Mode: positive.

{"spectrum": 1, "z": "1+", "precursor_mz": 436.3421, "data": [[376.259,62],[279.158,32],[167.033,144,"C8H7O4+"],[149.023,999,"C8H5O3+"],[113.132,42,"C8H17+"],[102.117,17],[99.885,16],[89.060,20],[83.086,21],[73.029,17],[71.086,234,"C5H11+"],[69.071,21],[57.071,112,"C4H9+"],[55.055,14],[51.024,15]]}
ID: Ion C26H46NO4+, likely [M+NH4]+ of C26H42O4; structure open. Class: Benzene and substituted derivatives. Confidence 0.92. Retention 11.2 min.
Ranked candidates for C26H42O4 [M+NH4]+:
- 0.11 Dinonyl phthalate, CCCCCCCCCOC(=O)c1ccccc1C(=O)OCCCCCCCCC
- 0.05 Octyl decyl phthalate, CCCCCCCCCCOC(=O)c1ccccc1C(=O)OCCCCCCCC
- 0.04 1-O-heptyl 2-O-undecyl benzene-1,2-dicarboxylate, CCCCCCCCCCCOC(=O)c1ccccc1C(=O)OCCCCCCC
- 0.03 bis(2-ethylheptyl) benzene-1,2-dicarboxylate, CCCCCC(CC)COC(=O)c1ccccc1C(=O)OCC(CC)CCCCC
- 0.77 not listed

{"spectrum": 2, "z": "1+", "precursor_mz": 483.3445, "data": [[483.344,999,"precursor"],[342.692,42],[297.243,101,"C18H33O3+"],[163.173,39],[162.894,43],[147.065,44,"C6H11O4+"],[129.055,306,"C6H9O3+"],[128.988,40],[111.044,250,"C6H7O2+"],[101.060,212,"C5H9O2+"],[92.023,42],[89.060,42],[85.102,255,"C6H13+"],[73.029,50,"C3H5O2+"],[71.086,320,"C5H11+"],[57.071,304,"C4H9+"]]}
ID: Ion C29H48NaO4+, likely [M+Na]+ of C29H48O4; structure open. Class: Benzene and substituted derivatives. This ion alone may not settle the call. Confidence 0.85. Retention 11.3 min.

{"spectrum": 3, "z": "1+", "precursor_mz": 88.0762, "data": [[88.076,999,"precursor"],[72.999,18],[72.081,6],[72.045,108,"C3H6NO+"],[71.050,7],[70.066,323,"C4H8N+"],[56.050,5]]}
ID: Ion C4H10NO+, likely [M+H]+ of C4H9NO; structure open. Confidence 0.83. Retention 11.1 min.

{"spectrum": 4, "z": "1+", "precursor_mz": 102.0917, "data": [[102.092,61,"precursor"],[92.023,70],[84.089,49],[84.081,23],[74.097,562,"C4H12N+"],[72.081,79,"C4H10N+"],[67.990,25],[61.029,322],[60.053,78],[60.045,184,"C2H6NO+"],[59.050,999,"C3H7O+"],[58.066,186,"C3H8N+"],[53.003,159]]}
ID: Tentative composition C5H12NO+. Possibly formed in the source. Confidence 0.90. Retention 11.1 min.

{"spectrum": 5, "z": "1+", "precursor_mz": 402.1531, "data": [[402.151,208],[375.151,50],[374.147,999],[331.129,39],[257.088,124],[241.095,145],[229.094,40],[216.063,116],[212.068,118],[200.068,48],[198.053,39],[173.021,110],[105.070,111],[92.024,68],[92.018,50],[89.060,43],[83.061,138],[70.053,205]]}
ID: Small ions: 105.070 C8H9+, 92.024 C4H2N3+, 83.061 C4H7N2+. Retention 11.2 min.

{"spectrum": 6, "z": "1+", "precursor_mz": 552.6081, "data": [[552.607,999,"precursor"],[535.602,16],[534.597,98,"C37H76N+"],[296.332,5,"C20H42N+"],[284.331,24,"C19H42N+"],[282.316,26,"C19H40N+"],[97.102,5,"C7H13+"],[92.022,15],[85.101,6,"C6H13+"],[83.086,23,"C6H11+"],[71.086,7,"C5H11+"],[69.071,29,"C5H9+"],[58.066,34,"C3H8N+"],[57.071,25,"C4H9+"],[55.055,9,"C4H7+"]]}
ID: Ion C37H78NO+, likely [M+H]+ of C37H77NO; structure open. Confidence 0.86. Retention 11.1 min.
Ranked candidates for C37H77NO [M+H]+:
- 0.12 CCCCCCCCCCCCCCCCCCN(C)CC(O)CCCCCCCCCCCCCCCC (in silico)
- 0.88 not listed

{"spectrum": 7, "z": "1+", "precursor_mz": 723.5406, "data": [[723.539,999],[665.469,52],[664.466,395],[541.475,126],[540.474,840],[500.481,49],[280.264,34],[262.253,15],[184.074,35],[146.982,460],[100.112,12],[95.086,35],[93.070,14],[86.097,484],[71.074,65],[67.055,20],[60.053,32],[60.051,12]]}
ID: Ion formula C39H77N2NaO6P+; adduct and structure open. Retention 11.3 min.

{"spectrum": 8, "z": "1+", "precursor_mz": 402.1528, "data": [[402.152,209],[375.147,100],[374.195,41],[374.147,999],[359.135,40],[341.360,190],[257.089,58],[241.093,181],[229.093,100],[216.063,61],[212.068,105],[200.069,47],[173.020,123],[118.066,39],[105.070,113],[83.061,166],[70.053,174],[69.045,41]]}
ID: Small ions: 105.070 C8H9+, 83.061 C4H7N2+. Retention 11.1 min.

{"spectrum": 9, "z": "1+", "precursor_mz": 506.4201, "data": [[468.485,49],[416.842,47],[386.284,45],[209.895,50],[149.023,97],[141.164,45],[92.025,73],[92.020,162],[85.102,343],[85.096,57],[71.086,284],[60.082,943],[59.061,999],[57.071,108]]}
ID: Small ions: 149.023 C8H5O3+, 85.102 C6H13+, 71.086 C5H11+, 57.071 C4H9+. Retention 11.3 min.

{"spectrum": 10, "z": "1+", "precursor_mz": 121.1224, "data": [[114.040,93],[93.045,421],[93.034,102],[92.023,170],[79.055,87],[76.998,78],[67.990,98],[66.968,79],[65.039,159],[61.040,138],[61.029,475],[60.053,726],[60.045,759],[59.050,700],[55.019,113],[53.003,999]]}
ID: Not annotated. Retention 11.1 min.

{"spectrum": 11, "z": "1+", "precursor_mz": 492.4045, "data": [[450.412,90],[447.345,136],[289.178,75],[283.321,74],[167.034,137,"C8H7O4+"],[149.023,902,"C8H5O3+"],[141.164,267,"C10H21+"],[102.083,51],[100.113,373],[99.118,217,"C7H15+"],[92.024,261],[85.102,999,"C6H13+"],[83.087,65,"C6H11+"],[71.086,890,"C5H11+"],[67.055,59,"C5H7+"],[57.071,469,"C4H9+"]]}
ID: Tentative composition C30H54NO4+. Class: Benzene and substituted derivatives. Confidence 0.82. Retention 11.2 min.

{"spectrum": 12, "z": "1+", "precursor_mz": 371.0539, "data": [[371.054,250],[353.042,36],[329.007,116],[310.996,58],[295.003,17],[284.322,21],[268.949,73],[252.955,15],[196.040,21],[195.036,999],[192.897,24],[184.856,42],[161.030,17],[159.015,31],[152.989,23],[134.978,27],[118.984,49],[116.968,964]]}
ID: Reads as metal adduct ion. Confidence 0.78. Retention 11.2 min.

{"spectrum": 13, "z": "1+", "precursor_mz": 187.1262, "data": [[187.126,515,"precursor"],[170.118,20],[169.049,22],[168.047,147],[159.008,17],[142.069,22],[130.159,124],[127.025,16],[126.092,29],[107.069,156],[106.065,695],[93.058,190,"C6H7N+•"],[92.021,31],[88.022,999,"C3H6NS+"],[84.960,123],[83.086,212,"C6H11+"],[74.097,35],[55.055,17]]}
ID: Tentatively 3-cyclohexyl-1,1-dimethylthiourea, CN(C)C(=S)NC1CCCCC1 or a related isomer (C9H18N2S, [M+H]+). Confidence 0.52. Retention 11.0 min.
Ranked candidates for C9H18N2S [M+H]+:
- 0.36 3-cyclohexyl-1,1-dimethylthiourea, CN(C)C(=S)NC1CCCCC1
- 0.64 not listed

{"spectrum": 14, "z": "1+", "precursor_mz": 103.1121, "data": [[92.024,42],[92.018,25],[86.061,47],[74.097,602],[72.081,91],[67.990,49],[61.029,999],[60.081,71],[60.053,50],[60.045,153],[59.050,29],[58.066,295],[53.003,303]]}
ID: Small ions: 74.097 C4H12N+, 72.081 C4H10N+, 60.081 C3H10N+. Retention 11.2 min.

{"spectrum": 15, "z": "1+", "precursor_mz": 436.3419, "data": [[376.257,211],[264.274,48],[255.236,50],[235.297,56],[199.936,51],[181.228,52],[167.033,60],[155.117,90],[149.023,999,"C8H5O3+"],[133.086,46],[115.847,48],[92.021,230],[89.060,74],[73.029,107,"C3H5O2+"],[71.086,335,"C5H11+"],[57.071,79,"C4H9+"]]}
ID: Likely Diisononyl phthalate, CC(C)CCCCCCOC(=O)c1ccccc1C(=O)OCCCCCCC(C)C or a close isomer (C26H42O4, [M+NH4]+). Class: Benzene and substituted derivatives. This scan alone may not settle the call. Confidence 0.70. Retention 11.1 min.
Ranked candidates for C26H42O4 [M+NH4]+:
- 0.44 Diisononyl phthalate, CC(C)CCCCCCOC(=O)c1ccccc1C(=O)OCCCCCCC(C)C
- 0.07 Dinonyl phthalate, CCCCCCCCCOC(=O)c1ccccc1C(=O)OCCCCCCCCC
- 0.06 Bis(3,5,5-trimethylhexyl) phthalate, CC(CCOC(=O)c1ccccc1C(=O)OCCC(C)CC(C)(C)C)CC(C)(C)C
- 0.03 bis(2-ethylheptyl) benzene-1,2-dicarboxylate, CCCCCC(CC)COC(=O)c1ccccc1C(=O)OCC(CC)CCCCC
- 0.40 not listed

{"spectrum": 16, "z": "1+", "precursor_mz": 461.3626, "data": [[453.832,26],[445.119,45],[429.089,45],[411.361,25],[359.030,46],[302.767,27],[167.056,34],[149.023,757,"C8H5O3+"],[141.164,48,"C10H21+"],[99.117,94,"C7H15+"],[98.109,28],[85.102,999,"C6H13+"],[71.086,857,"C5H11+"],[57.071,698,"C4H9+"],[52.031,19]]}
ID: Tentatively CC(C)CCCCCCCCOC(=O)c1ccccc1C(=O)OCCCCCCCC(C)C or a related isomer (C29H48O4, [M+H]+). Class: Benzene and substituted derivatives. Confidence 0.51. Retention 11.2 min.
Ranked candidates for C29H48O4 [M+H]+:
- 0.16 CC(C)CCCCCCCCOC(=O)c1ccccc1C(=O)OCCCCCCCC(C)C
- 0.08 1-O-decyl 2-O-undecyl benzene-1,2-dicarboxylate, CCCCCCCCCCCOC(=O)c1ccccc1C(=O)OCCCCCCCCCC
- 0.05 CC(C)CCCCCCCCCCOC(=O)c1ccccc1C(=O)OCCCCCC(C)C
- 0.04 1-O-decyl 2-O-(9-methyldecyl) benzene-1,2-dicarboxylate, CCCCCCCCCCOC(=O)c1ccccc1C(=O)OCCCCCCCCC(C)C
- 0.03 2-O-(8-methylnonyl) 1-O-undecyl benzene-1,2-dicarboxylate, CCCCCCCCCCCOC(=O)c1ccccc1C(=O)OCCCCCCCC(C)C
- 0.64 not listed

{"spectrum": 17, "z": "1+", "precursor_mz": 338.3412, "data": [[338.341,999,"precursor"],[321.314,186],[303.304,96],[135.117,109,"C10H15+"],[121.101,115,"C9H13+"],[114.092,103,"C6H12NO+"],[111.117,111,"C8H15+"],[109.101,112,"C8H13+"],[100.076,160,"C5H10NO+"],[97.101,246,"C7H13+"],[95.086,166,"C7H11+"],[92.022,95],[83.086,280,"C6H11+"],[81.070,169,"C6H9+"],[71.086,104,"C5H11+"],[69.071,298,"C5H9+"],[57.071,193,"C4H9+"],[55.055,108,"C4H7+"]]}
ID: Tentatively the lipid FA 22:1 amide (C22H43NO, [M+H]+). Confidence 0.57. Retention 11.2 min.

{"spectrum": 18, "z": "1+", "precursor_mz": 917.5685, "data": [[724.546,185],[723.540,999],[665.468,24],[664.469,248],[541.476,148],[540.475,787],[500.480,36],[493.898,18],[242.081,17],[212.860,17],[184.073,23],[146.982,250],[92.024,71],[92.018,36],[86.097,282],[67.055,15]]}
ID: Small ions: 92.024 C4H2N3+, 86.097 C5H12N+. Retention 11.2 min.

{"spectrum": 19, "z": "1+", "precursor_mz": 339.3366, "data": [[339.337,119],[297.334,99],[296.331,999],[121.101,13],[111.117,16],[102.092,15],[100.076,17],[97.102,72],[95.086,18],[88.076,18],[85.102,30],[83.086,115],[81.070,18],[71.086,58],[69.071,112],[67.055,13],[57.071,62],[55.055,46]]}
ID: Ion formula C21H43N2O+; adduct and structure open. Retention 11.0 min.

{"spectrum": 20, "z": "1+", "precursor_mz": 625.5206, "data": [[625.519,999,"precursor"],[339.288,176],[131.086,75,"C10H11+"],[121.101,74,"C9H13+"],[119.086,83,"C9H11+"],[109.101,171,"C8H13+"],[107.086,94,"C8H11+"],[105.070,97,"C8H9+"],[95.086,307,"C7H11+"],[93.070,193,"C7H9+"],[91.055,239,"C7H7+"],[83.086,170,"C6H11+"],[81.070,359,"C6H9+"],[79.055,189,"C6H7+"],[71.086,178,"C5H11+"],[69.070,196,"C5H9+"],[67.055,336,"C5H7+"],[57.071,216,"C4H9+"]]}
ID: Ion C41H69O4+, likely [M+H-H2O]+ of C41H70O5; structure open. Class: Glycerolipids. Confidence 0.89. Retention 11.2 min.

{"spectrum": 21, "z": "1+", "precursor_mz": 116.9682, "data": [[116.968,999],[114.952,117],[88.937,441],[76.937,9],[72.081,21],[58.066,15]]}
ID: Reads as inorganic or metal-containing ion. Confidence 0.80. Retention 11.1 min.

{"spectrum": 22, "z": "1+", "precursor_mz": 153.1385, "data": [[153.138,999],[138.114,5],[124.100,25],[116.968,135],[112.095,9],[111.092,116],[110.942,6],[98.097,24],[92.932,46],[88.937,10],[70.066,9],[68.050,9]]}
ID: Ion formula C9H17N2+; adduct and structure open. Retention 11.2 min.

{"spectrum": 23, "z": "1+", "precursor_mz": 102.0917, "data": [[102.092,65,"precursor"],[92.021,56],[84.089,50],[84.081,20],[74.097,425,"C4H12N+"],[72.081,74,"C4H10N+"],[67.990,36],[61.029,339],[60.081,19],[60.053,68],[60.045,188,"C2H6NO+"],[59.050,999,"C3H7O+"],[58.066,156,"C3H8N+"],[53.003,172]]}
ID: Tentative composition C5H12NO+. Possibly formed in the source. Confidence 0.90. Retention 11.0 min.

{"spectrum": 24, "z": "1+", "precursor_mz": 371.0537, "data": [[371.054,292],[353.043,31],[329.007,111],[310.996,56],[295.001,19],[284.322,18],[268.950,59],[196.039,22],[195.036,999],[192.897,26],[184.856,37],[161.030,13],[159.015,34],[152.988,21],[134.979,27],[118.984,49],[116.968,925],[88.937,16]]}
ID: Reads as metal adduct ion. Confidence 0.78. Retention 11.1 min.

{"spectrum": 25, "z": "1+", "precursor_mz": 461.3621, "data": [[371.879,23],[359.027,34],[167.033,35],[150.026,30],[149.023,802,"C8H5O3+"],[141.164,28],[99.117,105,"C7H15+"],[92.022,151],[85.102,999,"C6H13+"],[83.086,25],[73.048,25],[72.090,22],[71.086,846,"C5H11+"],[57.071,628,"C4H9+"]]}
ID: Tentatively CC(C)CCCCCCCCOC(=O)c1ccccc1C(=O)OCCCCCCCC(C)C or a related isomer (C29H48O4, [M+H]+). Class: Benzene and substituted derivatives. Confidence 0.51. Retention 11.0 min.
Ranked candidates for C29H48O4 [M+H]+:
- 0.16 CC(C)CCCCCCCCOC(=O)c1ccccc1C(=O)OCCCCCCCC(C)C
- 0.08 1-O-decyl 2-O-undecyl benzene-1,2-dicarboxylate, CCCCCCCCCCCOC(=O)c1ccccc1C(=O)OCCCCCCCCCC
- 0.05 CC(C)CCCCCCCCCCOC(=O)c1ccccc1C(=O)OCCCCCC(C)C
- 0.04 1-O-decyl 2-O-(9-methyldecyl) benzene-1,2-dicarboxylate, CCCCCCCCCCOC(=O)c1ccccc1C(=O)OCCCCCCCCC(C)C
- 0.03 2-O-(8-methylnonyl) 1-O-undecyl benzene-1,2-dicarboxylate, CCCCCCCCCCCOC(=O)c1ccccc1C(=O)OCCCCCCCC(C)C
- 0.64 not listed

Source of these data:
Organism: Homo sapiens
MS platform: Q-Exactive MS
Study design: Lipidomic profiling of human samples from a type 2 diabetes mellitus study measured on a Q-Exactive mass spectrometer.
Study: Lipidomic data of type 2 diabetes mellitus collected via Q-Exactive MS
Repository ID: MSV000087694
